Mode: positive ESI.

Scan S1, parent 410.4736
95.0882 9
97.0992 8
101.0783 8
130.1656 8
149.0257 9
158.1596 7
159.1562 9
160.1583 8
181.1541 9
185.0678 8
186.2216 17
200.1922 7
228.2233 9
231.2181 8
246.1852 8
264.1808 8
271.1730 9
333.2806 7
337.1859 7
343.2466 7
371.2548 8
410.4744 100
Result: Best ion formula, uncertain: C28H60N+. A better scan would help confirm this. RT = 12.5 min

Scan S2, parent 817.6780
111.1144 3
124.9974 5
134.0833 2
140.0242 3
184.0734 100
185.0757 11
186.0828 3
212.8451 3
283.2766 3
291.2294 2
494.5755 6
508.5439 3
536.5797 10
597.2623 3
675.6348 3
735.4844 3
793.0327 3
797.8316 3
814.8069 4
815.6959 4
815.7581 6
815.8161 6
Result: Ion C46H94N2O7P+, likely [M+H]+ of C46H93N2O7P; structure open. Likely class: Glycerophospholipids. RT = 12.6 min.
Fragment ions: 124.9974 C4HN2O3+

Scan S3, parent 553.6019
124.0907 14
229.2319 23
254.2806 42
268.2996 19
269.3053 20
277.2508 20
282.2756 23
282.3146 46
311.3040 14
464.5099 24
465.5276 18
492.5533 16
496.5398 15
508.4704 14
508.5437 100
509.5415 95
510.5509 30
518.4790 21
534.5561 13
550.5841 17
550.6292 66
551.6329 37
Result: Neutral losses: C2H7N to 508.5437. RT = 12.7 min

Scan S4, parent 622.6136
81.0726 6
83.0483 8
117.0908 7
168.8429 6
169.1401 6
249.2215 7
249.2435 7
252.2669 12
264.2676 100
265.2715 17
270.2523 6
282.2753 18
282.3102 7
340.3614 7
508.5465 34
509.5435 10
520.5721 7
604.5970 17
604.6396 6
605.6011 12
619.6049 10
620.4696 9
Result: Ion C40H80NO3+, likely [M+H]+ of C40H79NO3; structure open. RT = 12.7 min.
Fragment ions: 83.0483 C5H7O+ | 117.0908 C6H13O2+ | 249.2215 C17H29O+ | 252.2669 C17H34N+ | 264.2676 C18H34N+ | 508.5465 C34H70NO+

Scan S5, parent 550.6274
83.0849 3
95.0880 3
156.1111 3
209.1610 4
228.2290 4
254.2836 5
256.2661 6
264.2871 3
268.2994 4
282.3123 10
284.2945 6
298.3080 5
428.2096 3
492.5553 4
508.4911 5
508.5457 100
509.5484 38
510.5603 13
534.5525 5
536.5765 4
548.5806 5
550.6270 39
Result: Best ion formula, uncertain: C38H80N+. Much of the strong signal is not assigned to this ion. RT = 12.8 min

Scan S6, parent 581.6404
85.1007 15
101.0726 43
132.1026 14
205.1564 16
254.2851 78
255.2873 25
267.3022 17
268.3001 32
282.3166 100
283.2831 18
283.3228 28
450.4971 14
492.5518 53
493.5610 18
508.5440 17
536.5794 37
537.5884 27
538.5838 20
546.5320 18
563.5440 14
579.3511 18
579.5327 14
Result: Neutral losses: C2H7N to 536.5794. Low-mass fragments fit 132.1026 C6H14NO2+, 85.1007 C6H13+. RT = 12.9 min

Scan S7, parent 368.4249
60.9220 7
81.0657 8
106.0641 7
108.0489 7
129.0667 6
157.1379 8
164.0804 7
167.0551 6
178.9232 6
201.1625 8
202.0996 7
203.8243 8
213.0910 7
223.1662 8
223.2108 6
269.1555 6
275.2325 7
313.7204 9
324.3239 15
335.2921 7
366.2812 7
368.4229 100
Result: Best ion formula, uncertain: C25H54N+. RT = 13.0 min

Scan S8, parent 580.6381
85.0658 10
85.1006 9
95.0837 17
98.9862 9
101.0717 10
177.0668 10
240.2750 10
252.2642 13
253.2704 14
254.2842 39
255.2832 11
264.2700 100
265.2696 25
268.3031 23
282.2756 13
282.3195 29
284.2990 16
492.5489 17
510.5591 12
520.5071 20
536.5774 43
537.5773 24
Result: Best ion formula, uncertain: C39H82NO+. RT = 13.0 min

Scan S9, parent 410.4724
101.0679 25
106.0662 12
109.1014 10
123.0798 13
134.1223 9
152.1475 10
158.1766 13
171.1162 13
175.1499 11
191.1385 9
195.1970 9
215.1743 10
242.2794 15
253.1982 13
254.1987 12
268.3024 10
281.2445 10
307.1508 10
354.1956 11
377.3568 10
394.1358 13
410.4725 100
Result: Best ion formula, uncertain: C28H60N+. A better scan would help confirm this. RT = 13.1 min

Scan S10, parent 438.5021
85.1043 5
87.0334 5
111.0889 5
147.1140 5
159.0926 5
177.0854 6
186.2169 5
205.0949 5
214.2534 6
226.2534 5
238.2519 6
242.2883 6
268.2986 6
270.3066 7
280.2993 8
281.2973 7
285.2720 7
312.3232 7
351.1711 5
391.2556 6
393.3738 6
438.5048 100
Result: Best ion formula, uncertain: C30H64N+. A better scan would help confirm this. RT = 13.1 min

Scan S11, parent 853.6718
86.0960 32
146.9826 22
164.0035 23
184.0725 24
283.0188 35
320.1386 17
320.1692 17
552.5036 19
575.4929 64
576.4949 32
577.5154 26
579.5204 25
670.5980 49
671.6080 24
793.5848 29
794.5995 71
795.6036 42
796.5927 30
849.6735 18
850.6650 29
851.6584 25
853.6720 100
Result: Best ion formula, uncertain: C47H95N2NaO7P+. This ion alone may not settle the call. RT = 13.2 min

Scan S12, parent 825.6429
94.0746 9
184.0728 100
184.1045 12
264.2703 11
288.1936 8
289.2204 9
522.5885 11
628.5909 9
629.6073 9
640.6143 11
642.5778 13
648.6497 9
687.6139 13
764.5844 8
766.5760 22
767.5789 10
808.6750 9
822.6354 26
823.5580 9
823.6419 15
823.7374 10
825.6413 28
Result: Best ion formula, uncertain: C47H90N2O7P+. RT = 13.2 min.
Fragment ions: 766.5760 C44H81NO7P+ | 825.6413 C47H90N2O7P+ (precursor)

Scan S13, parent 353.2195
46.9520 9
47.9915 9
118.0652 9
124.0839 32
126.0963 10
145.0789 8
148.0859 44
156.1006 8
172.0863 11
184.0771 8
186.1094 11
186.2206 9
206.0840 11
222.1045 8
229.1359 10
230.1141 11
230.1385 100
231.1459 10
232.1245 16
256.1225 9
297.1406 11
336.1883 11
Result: Low-mass fragments fit 118.0652 C8H8N+. RT = 13.2 min

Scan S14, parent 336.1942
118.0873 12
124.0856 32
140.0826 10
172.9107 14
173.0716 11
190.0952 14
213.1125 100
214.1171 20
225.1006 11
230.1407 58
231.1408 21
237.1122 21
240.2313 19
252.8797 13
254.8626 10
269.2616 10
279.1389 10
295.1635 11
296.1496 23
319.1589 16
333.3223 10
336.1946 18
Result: Best ion formula, uncertain: C18H22N7+. A better scan would help confirm this. RT = 13.3 min

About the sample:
Study organism: Pseudomonas aeruginosa group
Instrument: maXis
This injection: material: sputum culture in artificial CF medium; setting: pH 5.5
Data set: WinCF pH Experiments
